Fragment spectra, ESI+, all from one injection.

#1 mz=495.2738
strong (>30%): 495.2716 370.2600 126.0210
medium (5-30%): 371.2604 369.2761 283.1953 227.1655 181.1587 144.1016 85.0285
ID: C22H43N2O8S+; most likely C22H42N2O8S as [M+H]+. No structure assigned. Retention time: 227 s.
Peak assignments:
- 85.0285 C4H5O2+
- 126.0210 C2H8NO3S+
- 144.1016 C7H14NO2+
- 181.1587 C12H21O+
- 227.1655 C16H21N+•
- 495.2716 C22H43N2O8S+ precursor
Candidates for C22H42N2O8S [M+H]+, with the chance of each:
- C[N+](C)(C)CC(CC(=O)[O-])OC(=O)CCCCCCCCCCCC(=O)NCCS(=O)(=O)O (in silico), p=21%
- something else, p=79%

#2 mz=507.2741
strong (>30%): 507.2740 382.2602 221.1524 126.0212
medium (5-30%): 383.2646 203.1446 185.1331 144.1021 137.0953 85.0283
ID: Best ion formula, uncertain: C23H43N2O8S+. Retention time: 237 s.
Peak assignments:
- 85.0283 C4H5O2+
- 126.0212 C2H8NO3S+
- 137.0953 C9H13O+
- 144.1021 C7H14NO2+
- 221.1524 C14H21O2+
- 382.2602 C18H40NO5S+
- 507.2740 C23H43N2O8S+ precursor

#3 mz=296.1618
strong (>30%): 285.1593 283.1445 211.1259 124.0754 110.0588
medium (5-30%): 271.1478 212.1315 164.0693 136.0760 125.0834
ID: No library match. Formula: undetermined. Low-mass fragments fit 136.0760 C8H10NO+, 124.0754 C7H10NO+. Often a marker: 136.0760 (tyrosine immonium); isomers are possible. Retention time: 245 s.

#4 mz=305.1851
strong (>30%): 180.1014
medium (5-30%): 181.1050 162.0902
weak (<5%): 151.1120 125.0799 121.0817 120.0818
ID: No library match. Formula candidates: C17H25N2O3+ 0.63. Top candidate: [M+H]+ of C17H24N2O3. Under C17H25N2O3+: fragments: 180.1014 C10H14NO2+, 162.0902 C10H12NO+. Retention time: 251 s.

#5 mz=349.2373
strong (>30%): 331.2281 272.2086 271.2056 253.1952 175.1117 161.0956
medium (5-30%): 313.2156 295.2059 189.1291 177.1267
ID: Tentatively Alfadolone, CC12CC(=O)C3C(CCC4CC(O)CCC43C)C1CCC2C(=O)CO (C21H32O4, [M+H]+). Retention time: 255 s.
Peak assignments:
- 161.0956 C11H13O+
- 175.1117 C12H15O+
- 177.1267 C12H17O+
- 253.1952 C19H25+
- 271.2056 C19H27O+
- 295.2059 C21H27O+
- 313.2156 C21H29O2+
Candidates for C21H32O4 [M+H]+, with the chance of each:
- Alfadolone, CC12CC(=O)C3C(CCC4CC(O)CCC43C)C1CCC2C(=O)CO, p=52%
- CC(=O)C1(O)CCC2C3CCC4CC(O)CCC4(C)C3C(=O)CC21C, p=19%
- CC12CCC3C(CCC4=CC(=O)CC(O)C43C)C1CCC2C(O)CO, p=5%
- CC(=O)C1CCC2C3CCC4CC(O)C(O)CC4(C)C3C(=O)CC12C, p=3%
- something else, p=21%

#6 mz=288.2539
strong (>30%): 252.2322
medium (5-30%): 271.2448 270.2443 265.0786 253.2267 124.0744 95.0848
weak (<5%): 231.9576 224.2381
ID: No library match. Formula candidates: C16H34NO3+ 0.89. Top candidate: [M+H]+ of C16H33NO3. Under C16H34NO3+: fragments: 252.2322 C16H30NO+, 124.0744 C7H10NO+, 95.0848 C7H11+. Neutral losses: 2 H2O to 252.2322. Retention time: 263 s.

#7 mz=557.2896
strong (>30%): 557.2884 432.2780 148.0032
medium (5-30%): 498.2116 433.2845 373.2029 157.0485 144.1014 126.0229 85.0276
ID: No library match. Formula: undetermined. Low-mass fragments fit 85.0276 C4H5O2+. Retention time: 264 s.

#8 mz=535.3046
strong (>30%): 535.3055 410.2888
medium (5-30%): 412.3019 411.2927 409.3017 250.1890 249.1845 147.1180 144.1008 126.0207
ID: Best ion formula, uncertain: C25H47N2O8S+. Retention time: 265 s.
Peak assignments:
- 144.1008 C7H14NO2+
- 249.1845 C16H25O2+
- 410.2888 C23H40NO5+
- 535.3055 C25H47N2O8S+ precursor
Candidates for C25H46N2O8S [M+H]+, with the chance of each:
- C[N+](C)(C)CC(CC(=O)[O-])OC(=O)CCCCCCCC=CCCCCCC(=O)NCCS(=O)(=O)O (in silico), p=22%
- something else, p=78%

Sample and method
Source: Acinonyx jubatus
Acquired on: maXis
Health: healthy
Material: feces
Treatment: pre-transition diet
Title: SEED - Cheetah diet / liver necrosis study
Keywords: cheetah, liver, diet, food, fecal
